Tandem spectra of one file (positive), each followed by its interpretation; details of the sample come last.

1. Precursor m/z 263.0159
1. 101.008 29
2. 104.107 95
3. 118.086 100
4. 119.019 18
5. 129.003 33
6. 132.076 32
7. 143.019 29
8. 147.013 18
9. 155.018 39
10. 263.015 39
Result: Unknown. RT 19 s.

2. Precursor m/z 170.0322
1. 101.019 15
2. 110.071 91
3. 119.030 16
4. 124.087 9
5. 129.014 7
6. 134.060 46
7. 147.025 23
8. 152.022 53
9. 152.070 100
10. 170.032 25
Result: Ion formula probably C4H9KN3O2+. This ion alone may not settle the call. Much of the strong signal is not assigned to this ion. RT 18 s.

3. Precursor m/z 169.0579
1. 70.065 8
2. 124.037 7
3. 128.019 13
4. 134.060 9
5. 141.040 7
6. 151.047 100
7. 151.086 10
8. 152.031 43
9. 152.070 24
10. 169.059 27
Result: [M+Na]+ of C5H10N2O3; best candidate, uncertain: Glutamine, NC(=O)CCC(N)C(=O)O. Class: Carboxylic acids and derivatives. RT 20 s.
Possible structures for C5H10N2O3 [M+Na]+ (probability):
- 58% Glutamine, NC(=O)CCC(N)C(=O)O
- 3% 2-(2-acetylhydrazinyl)propanoic acid, CC(=O)NNC(C)C(=O)O
- 39% not listed
Peak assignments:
- 70.065 C4H8N+
- 124.037 C4H7NNaO2+
- 151.047 C5H8N2NaO2+
- 152.031 C5H7NNaO3+
- 169.059 C5H10N2NaO3+ (precursor)

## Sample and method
Sample origin: Mus musculus
Acquired on: Q Exactive
Material: stomach tissue
Stomach position: right
Time: 12 days
Health: Chagas disease (infected)
Method: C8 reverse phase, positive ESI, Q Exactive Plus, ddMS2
Data set: Mice GIMap Stomach Positive
